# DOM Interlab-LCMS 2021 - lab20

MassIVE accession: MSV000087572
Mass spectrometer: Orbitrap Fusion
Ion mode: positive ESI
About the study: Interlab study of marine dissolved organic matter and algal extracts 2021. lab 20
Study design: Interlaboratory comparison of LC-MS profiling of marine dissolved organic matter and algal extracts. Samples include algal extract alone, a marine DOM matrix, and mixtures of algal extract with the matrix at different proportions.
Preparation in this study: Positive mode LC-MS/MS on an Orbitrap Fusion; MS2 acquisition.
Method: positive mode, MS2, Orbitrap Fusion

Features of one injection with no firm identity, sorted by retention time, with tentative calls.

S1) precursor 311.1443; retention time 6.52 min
121.100:4[C9H13+] 133.100:5[C10H13+] 137.095:3[C9H13O+] 163.110:4[C11H15O+] 165.126:3[C11H17O+] 223.129:8[C11H20NaO3+ (C3H4O3 lost)] 247.046:4 252.124:3 270.276:4 275.198:8 279.117:17[C13H20NaO5+ (CH4O lost)] 293.171:4 293.207:6 311.144:100[C14H24NaO6+ precursor]
What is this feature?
Ion formula probably C14H24NaO6+.

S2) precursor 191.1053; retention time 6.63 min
121.100:22[C9H13+ (C3H2O2 lost)] 131.084:9[C10H11+ (C2H4O2 lost)] 133.064:22[C9H9O+ (C3H6O lost)] 139.981:48 145.063:7[C10H9O+ (C2H6O lost)] 145.100:13[C11H13+ (CH2O2 lost)] 148.034:8 149.095:18[C10H13O+ (C2H2O lost)] 158.071:7[C11H10O+•] 163.074:6[C10H11O2+ (C2H4 lost)] 163.110:10[C11H15O+ (CO lost)] 167.976:24 173.094:14[C12H13O+ (H2O lost)] 191.105:100[C12H15O2+ precursor]
What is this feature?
The ion is C12H15O2+.

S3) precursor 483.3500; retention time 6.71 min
158.116:7 163.905:4 175.131:100[C9H19O3+] 200.926:4 233.172:33[C12H25O4+] 251.183:8[C12H27O5+] 273.706:4 291.214:7[C15H31O5+] 309.225:5[C15H33O6+] 430.222:4 483.347:21[C24H51O9+ precursor]
Best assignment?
Ion formula probably C24H51O9+. This ion alone may not settle the call.

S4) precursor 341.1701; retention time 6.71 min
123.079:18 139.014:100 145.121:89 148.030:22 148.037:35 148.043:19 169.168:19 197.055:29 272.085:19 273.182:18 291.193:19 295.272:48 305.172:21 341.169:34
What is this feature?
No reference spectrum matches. No confident formula. Small ions: 169.168 C10H21N2+, 145.121 C8H17O2+, 123.079 C8H11O+.

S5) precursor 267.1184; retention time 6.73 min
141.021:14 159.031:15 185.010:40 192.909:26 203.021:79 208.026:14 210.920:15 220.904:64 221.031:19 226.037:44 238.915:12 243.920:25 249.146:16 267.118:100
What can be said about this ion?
Ion formula probably C12H20NaO5+. The call may need more than this one scan. Some main peaks are unassigned, so the spectrum may be mixed.

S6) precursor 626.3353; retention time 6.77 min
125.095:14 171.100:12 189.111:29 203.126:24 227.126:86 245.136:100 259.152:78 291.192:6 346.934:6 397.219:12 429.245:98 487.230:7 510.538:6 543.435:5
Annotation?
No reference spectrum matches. No confident formula. Small ions: 171.100 C9H15O3+, 125.095 C8H13O+.

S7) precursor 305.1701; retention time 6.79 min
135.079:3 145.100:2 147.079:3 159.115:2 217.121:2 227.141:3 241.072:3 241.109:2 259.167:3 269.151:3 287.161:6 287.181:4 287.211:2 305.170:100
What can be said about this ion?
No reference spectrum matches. No confident formula. Small ions: 135.079 C9H11O+.

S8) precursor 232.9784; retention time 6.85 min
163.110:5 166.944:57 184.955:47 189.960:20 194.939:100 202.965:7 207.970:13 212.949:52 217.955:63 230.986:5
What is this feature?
Reads as inorganic or metal-containing ion.

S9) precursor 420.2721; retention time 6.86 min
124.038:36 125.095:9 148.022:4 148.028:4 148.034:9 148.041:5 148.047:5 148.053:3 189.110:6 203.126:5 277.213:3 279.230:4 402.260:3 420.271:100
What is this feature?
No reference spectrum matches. Candidate ion formulas, none certain: C24H38NO5+ (score 0.76, explains 59%). If C24H38NO5+: fragments: 402.260 C24H36NO4+, 279.230 C18H31O2+, 277.213 C18H29O2+, 203.126 C10H19O4+, 189.110 C9H17O4+, 125.095 C8H13O+, 124.038 C6H6NO2+.

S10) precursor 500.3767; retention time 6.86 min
175.131:100[C9H19O3+] 233.172:55[C12H25O4+] 251.183:10[C12H27O5+] 291.214:24 309.225:8[C15H33O6+] 325.166:11 348.183:5 349.255:5 425.306:4[C21H45O8+ (C3H9NO lost)] 459.189:5 483.349:81[C24H51O9+ (NH3 lost)] 500.379:12[C24H54NO9+ precursor]
Identity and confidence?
[M+NH4]+ of C24H50O9; a weak lead is PPG (8), CC(O)COC(C)COC(C)COC(C)COC(C)COC(C)COC(C)COC(C)CO or something close to it.
Possible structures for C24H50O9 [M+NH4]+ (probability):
- PPG (8), CC(O)COC(C)COC(C)COC(C)COC(C)COC(C)COC(C)COC(C)CO 0.31
- OCCCOCCCOCCCOCCCOCCCOCCCOCCCOCCCO 0.16
- none of these 0.53

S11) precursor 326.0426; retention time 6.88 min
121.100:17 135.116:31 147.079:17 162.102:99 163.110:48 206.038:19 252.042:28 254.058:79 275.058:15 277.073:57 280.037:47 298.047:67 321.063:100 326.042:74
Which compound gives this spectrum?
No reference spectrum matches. No confident formula. Precursor loses CO to 298.047, CH2O2 to 280.037, C2H2O3 to 252.042. Small ions: 121.100 C9H13+.

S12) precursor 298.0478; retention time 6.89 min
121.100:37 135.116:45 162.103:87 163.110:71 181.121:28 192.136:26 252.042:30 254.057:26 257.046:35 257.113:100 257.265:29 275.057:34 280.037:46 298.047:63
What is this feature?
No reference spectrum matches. No confident formula. Precursor loses H2O to 280.037, CO2 to 254.057, CH2O2 to 252.042.

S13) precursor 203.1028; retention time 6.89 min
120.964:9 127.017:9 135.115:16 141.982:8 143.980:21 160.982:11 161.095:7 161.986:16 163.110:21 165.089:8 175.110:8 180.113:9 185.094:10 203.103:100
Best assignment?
The ion is C11H16NaO2+. This ion alone may not settle the call.

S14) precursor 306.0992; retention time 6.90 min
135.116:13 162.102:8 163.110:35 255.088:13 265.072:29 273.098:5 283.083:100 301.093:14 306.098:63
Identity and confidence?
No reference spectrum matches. No confident formula. Small ions: 163.110 C11H15O+, 135.116 C10H15+.

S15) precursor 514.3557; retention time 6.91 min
131.069:100[C6H11O3+] 175.131:5[C9H19O3+] 189.110:11[C9H17O4+] 247.152:7[C12H23O5+] 497.328:15[C24H49O10+ (NH3 lost)]
Identity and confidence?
Ion formula probably C24H52NO10+.
Possible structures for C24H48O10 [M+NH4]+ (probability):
- CC(O)COC(C)COC(C)COC(C)COC(C)COC(C)COC(C)COC(C)C(=O)O (in silico) 0.12
- none of these 0.88
